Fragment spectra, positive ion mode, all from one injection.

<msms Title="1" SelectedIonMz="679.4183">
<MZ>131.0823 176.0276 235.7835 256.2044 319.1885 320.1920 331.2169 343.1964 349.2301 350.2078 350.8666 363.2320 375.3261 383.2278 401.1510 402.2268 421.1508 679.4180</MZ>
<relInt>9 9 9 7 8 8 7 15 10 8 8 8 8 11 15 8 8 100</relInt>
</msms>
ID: Ion formula probably C39H60NaO8+. Another ion of the same compound would help confirm this. It comes off at 8.1 min.

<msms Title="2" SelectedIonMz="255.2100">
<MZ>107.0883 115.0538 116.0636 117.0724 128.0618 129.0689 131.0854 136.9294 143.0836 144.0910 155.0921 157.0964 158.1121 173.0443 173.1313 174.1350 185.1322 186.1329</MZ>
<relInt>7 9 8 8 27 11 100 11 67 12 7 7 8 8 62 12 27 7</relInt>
<assignment>"" "C9H7+" "" "" "C10H8+•" "C10H9+" "C10H11+" "" "" "" "" "" "" "" "C13H17+ loss of C6H10" "" "C14H17+ loss of C5H10" ""</assignment>
</msms>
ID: Ion formula probably C19H27+. The call may need more than this one scan. It comes off at 7.2 min.

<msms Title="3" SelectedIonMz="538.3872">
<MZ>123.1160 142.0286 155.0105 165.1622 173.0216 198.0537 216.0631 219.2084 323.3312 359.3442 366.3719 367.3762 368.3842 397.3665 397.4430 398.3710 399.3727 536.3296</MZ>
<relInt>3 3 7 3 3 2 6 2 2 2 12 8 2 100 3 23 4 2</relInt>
<assignment>"" "" "C3H8O5P+" "" "" "" "C5H15NO6P+" "" "" "" "C24H48NO+" "" "" "C25H49O3+" "" "" "" ""</assignment>
</msms>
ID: A weak lead: LPE 22:0, C27H56NO7P, [M+H]+. It comes off at 8.4 min.

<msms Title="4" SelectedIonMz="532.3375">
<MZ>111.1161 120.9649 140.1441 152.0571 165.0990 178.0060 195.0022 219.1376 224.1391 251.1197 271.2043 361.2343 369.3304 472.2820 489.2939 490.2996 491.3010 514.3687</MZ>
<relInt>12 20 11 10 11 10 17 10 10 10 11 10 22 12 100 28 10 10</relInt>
<assignment>"C8H15+" "" "" "" "" "" "C3H9NaO6P+" "C14H19O2+" "" "" "C19H27O+" "C22H33O4+" "" "" "C23H47NaO7P+ loss of C2H5N" "" "" ""</assignment>
</msms>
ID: A weak lead: LPE 20:0, C25H52NO7P, [M+Na]+. This scan alone may not settle the call. It comes off at 7.7 min.

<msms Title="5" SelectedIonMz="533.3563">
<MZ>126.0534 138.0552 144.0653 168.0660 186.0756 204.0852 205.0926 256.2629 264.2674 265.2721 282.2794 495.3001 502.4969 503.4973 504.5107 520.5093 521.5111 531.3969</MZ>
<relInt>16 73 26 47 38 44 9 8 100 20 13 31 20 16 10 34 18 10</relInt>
<assignment>"C6H8NO2+" "C7H8NO2+" "C6H10NO3+" "C8H10NO3+" "C8H12NO4+" "C8H14NO5+" "" "C16H34NO+" "C18H34N+" "" "C18H36NO+" "" "" "" "" "" "" ""</assignment>
</msms>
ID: Ion formula probably C30H49N2O6+. This scan alone may not settle the call. It comes off at 9.3 min.

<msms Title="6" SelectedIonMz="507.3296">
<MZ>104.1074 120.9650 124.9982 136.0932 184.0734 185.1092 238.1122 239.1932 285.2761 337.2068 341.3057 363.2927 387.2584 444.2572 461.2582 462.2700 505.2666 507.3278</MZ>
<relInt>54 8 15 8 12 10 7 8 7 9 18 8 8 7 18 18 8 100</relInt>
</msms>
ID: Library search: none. No confident formula. Low-mass fragments fit 104.1074 C5H14NO+. It comes off at 7.0 min.

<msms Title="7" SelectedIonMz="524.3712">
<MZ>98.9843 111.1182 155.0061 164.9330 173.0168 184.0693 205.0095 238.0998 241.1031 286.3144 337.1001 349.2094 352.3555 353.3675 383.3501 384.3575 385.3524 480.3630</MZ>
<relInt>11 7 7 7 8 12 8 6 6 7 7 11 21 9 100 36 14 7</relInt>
<assignment>"H4O4P+" "" "" "" "" "" "" "" "" "" "" "" "C23H46NO+" "" "C24H47O3+" "" "" ""</assignment>
</msms>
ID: The ion is C26H55NO7P+. Class: Glycerophospholipids. This scan alone may not settle the call. It comes off at 8.0 min.

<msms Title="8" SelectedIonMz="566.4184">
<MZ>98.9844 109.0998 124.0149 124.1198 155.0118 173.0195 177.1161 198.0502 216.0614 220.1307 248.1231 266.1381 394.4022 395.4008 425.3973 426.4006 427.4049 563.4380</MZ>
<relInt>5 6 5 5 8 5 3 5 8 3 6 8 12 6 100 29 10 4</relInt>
<assignment>"H4O4P+" "C8H13+" "C2H7NO3P+" "" "" "C3H10O6P+" "" "" "C5H15NO6P+" "" "" "C14H20NO4+" "C26H52NO+" "" "C27H53O3+" "" "" ""</assignment>
</msms>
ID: Likely the lipid LPE 24:0 (C29H60NO7P, [M+H]+). It comes off at 9.4 min.

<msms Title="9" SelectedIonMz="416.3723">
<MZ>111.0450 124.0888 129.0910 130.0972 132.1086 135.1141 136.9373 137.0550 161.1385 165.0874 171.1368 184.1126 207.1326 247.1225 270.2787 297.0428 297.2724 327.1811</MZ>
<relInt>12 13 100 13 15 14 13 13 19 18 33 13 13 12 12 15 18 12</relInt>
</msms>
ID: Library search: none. Tentative formulas, best first: C24H50NO4+, score 0.33. Low-mass fragments fit 161.1385 C6H17N4O+, 129.0910 C7H13O2+. It comes off at 7.2 min.

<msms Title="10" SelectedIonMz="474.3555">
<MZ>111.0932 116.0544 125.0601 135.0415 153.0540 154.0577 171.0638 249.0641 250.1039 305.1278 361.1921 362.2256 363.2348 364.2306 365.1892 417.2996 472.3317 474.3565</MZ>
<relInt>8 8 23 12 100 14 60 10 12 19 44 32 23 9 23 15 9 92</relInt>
<assignment>"" "" "C7H9O2+" "" "C8H9O3+" "" "C8H11O4+" "" "" "" "" "" "" "" "" "C26H41O4+ loss of C3H7N" "" "precursor"</assignment>
</msms>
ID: Ion formula probably C29H48NO4+. It comes off at 9.3 min.

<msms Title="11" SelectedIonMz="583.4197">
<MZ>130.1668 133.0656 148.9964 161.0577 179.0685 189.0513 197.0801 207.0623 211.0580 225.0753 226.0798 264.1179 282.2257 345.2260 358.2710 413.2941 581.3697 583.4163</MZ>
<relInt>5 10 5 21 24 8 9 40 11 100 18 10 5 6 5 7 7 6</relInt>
<assignment>"" "" "" "" "C10H11O3+" "" "C10H13O4+" "" "C10H11O5+" "C11H13O5+" "" "" "" "C18H33O6+" "" "" "" "precursor"</assignment>
</msms>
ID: Ion formula probably C33H59O8+. Another ion of the same compound would help confirm this. It comes off at 9.8 min.

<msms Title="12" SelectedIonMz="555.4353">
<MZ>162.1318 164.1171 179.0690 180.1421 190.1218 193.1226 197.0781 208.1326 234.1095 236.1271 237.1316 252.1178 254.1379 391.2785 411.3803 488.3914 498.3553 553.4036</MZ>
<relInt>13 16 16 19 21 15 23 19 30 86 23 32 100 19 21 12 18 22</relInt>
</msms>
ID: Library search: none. No confident formula. Low-mass fragments fit 164.1171 C9H14N3+. It comes off at 9.2 min.

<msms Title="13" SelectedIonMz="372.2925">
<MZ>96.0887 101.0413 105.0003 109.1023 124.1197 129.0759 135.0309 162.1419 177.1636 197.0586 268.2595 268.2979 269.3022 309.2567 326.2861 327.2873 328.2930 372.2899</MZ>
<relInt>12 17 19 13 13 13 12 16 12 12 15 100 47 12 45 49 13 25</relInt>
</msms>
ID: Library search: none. No confident formula. Neutral losses: CH2O2 to 326.2861. It comes off at 8.2 min.

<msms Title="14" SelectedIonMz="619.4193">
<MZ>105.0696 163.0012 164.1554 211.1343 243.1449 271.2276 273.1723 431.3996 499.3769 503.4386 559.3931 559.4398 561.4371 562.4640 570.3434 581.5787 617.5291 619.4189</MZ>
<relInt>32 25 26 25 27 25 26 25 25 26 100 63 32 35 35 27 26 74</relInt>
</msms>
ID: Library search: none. No confident formula. Low-mass fragments fit 105.0696 C8H9+. It comes off at 9.8 min.

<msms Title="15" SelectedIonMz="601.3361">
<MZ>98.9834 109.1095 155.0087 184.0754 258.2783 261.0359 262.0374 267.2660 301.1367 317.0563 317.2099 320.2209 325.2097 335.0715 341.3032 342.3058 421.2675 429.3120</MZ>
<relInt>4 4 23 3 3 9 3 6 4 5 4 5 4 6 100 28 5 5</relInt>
<assignment>"" "" "C3H8O5P+" "" "" "C6H14O9P+" "" "C18H35O+" "" "" "" "" "" "C9H20O11P+" "C21H41O3+" "" "C21H42O6P+" "C24H46O4P+"</assignment>
</msms>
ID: Likely the lipid LPI 18:0 (C27H53O12P, [M+H]+). It comes off at 7.0 min.

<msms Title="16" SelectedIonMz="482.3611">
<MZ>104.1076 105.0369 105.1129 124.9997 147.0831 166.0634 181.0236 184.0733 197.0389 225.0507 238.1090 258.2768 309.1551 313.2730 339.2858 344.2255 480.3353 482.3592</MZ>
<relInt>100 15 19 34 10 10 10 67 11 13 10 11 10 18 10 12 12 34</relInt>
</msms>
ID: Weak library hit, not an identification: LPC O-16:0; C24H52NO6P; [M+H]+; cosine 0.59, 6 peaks. No confident formula. Low-mass fragments fit 104.1076 C5H14NO+. It comes off at 6.8 min.

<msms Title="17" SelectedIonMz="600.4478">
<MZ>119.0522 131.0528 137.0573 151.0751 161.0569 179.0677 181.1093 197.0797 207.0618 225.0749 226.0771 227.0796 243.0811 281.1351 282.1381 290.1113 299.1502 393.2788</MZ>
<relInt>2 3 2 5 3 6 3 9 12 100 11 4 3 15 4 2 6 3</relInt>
<assignment>"" "" "" "C9H11O2+" "" "" "" "C10H13O4+" "" "C11H13O5+" "" "" "" "" "" "" "" ""</assignment>
</msms>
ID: C33H62NO8+; most likely C33H58O8 as [M+NH4]+. No structure assigned. Class: Carboxylic acids and derivatives. It comes off at 9.7 min.

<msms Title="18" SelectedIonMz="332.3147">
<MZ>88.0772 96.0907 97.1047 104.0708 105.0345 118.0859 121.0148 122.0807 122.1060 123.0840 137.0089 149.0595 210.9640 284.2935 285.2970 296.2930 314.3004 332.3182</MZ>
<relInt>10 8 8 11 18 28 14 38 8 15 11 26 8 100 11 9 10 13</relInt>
<assignment>"" "" "" "C4H10NO2+" "" "C5H12NO2+" "" "C4H12NO3+" "" "" "" "" "" "C18H38NO+ loss of CH4O2" "" "C19H38NO+ loss of 2 H2O" "" "precursor"</assignment>
</msms>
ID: Ion formula probably C19H42NO3+. It comes off at 6.3 min.

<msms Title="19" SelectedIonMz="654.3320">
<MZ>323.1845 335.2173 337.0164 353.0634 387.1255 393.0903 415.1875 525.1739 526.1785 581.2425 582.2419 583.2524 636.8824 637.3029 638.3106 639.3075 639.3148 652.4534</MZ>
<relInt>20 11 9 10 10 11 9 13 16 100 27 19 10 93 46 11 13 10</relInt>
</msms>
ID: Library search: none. No confident formula. It comes off at 8.2 min.

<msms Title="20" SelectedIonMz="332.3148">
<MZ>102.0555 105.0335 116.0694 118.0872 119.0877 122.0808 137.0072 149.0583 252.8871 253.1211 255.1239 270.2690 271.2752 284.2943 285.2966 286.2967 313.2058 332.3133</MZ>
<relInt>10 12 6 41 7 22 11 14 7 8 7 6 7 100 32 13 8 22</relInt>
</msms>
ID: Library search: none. No confident formula. Low-mass fragments fit 122.0808 C4H12NO3+, 116.0694 C5H10NO2+, 102.0555 C4H8NO2+. It comes off at 6.3 min.

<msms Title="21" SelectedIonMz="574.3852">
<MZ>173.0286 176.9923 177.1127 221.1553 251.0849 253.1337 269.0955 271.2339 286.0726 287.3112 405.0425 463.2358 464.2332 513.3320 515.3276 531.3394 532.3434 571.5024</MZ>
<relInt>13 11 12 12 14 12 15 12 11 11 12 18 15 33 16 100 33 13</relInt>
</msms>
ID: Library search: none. No confident formula. It comes off at 8.8 min.

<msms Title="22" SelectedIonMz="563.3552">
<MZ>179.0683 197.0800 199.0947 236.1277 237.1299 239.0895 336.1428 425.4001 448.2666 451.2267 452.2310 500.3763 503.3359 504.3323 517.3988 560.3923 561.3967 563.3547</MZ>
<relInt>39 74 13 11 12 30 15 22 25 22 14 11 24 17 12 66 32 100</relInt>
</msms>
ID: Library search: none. No confident formula. Neutral losses: C2H4O2 to 503.3359. It comes off at 9.1 min.

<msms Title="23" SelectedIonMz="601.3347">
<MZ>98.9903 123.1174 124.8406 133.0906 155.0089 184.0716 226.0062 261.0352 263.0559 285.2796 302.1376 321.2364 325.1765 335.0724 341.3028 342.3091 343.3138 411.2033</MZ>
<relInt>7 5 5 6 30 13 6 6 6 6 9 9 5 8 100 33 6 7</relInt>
<assignment>"" "C9H15+" "" "" "C3H8O5P+" "C9H12O4+•" "" "C6H14O9P+" "C13H11O6+" "C18H37O2+" "" "" "" "C9H20O11P+" "C21H41O3+" "" "" ""</assignment>
</msms>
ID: A weak lead: LPI 18:0, C27H53O12P, [M+H]+. It comes off at 7.0 min.

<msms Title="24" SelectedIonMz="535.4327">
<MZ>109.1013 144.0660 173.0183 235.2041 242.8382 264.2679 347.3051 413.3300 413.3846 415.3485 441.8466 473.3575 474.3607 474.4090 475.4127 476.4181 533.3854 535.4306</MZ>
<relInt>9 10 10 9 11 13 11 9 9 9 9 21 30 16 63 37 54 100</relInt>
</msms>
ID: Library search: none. No confident formula. Neutral losses: C2H4O2 to 475.4127. Low-mass fragments fit 109.1013 C8H13+. It comes off at 9.8 min.

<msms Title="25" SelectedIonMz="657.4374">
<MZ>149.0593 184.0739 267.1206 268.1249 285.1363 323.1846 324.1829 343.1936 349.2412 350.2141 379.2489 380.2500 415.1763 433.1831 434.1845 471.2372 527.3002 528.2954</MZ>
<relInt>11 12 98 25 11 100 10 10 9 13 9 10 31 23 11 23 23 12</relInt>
<assignment>"C9H9O2+" "" "C14H19O5+" "" "" "C18H27O5+" "" "" "" "" "C22H35O5+" "" "C23H27O7+" "C23H29O8+" "" "C27H35O7+" "C31H43O7+" ""</assignment>
</msms>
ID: Ion formula probably C39H61O8+. This scan alone may not settle the call. It comes off at 8.1 min.
Chance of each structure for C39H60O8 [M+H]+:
- CC(C)(C)c1cc(CCC(=O)OCC(CO)(CO)COC(=O)CCc2cc(C(C)(C)C)c(O)c(C(C)(C)C)c2)cc(C(C)(C)C)c1O: 0.39
- CC(C)(C)c1cc(CCC(=O)OCC(C)(COC(=O)CCc2cc(C(C)(C)C)c(O)c(C(C)(C)C)c2)C(O)O)cc(C(C)(C)C)c1O: 0.04
- none of these: 0.57

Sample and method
Organism or sample type: Homo sapiens
Mass spectrometer: maXis
Study design: Sputum from cystic fibrosis patients was cultured at different pH values (5 to 8.5) to see how pH changes the sputum metabolome. Each patient sample is compared across the pH series, with uncultured sputum and a control series (Con) also included.
Material: cystic fibrosis sputum
Dose: pH 5
Treatment: culture in medium at set pH
Clinical group: cystic fibrosis
Project: WinCF pH Experiment Dec 2015
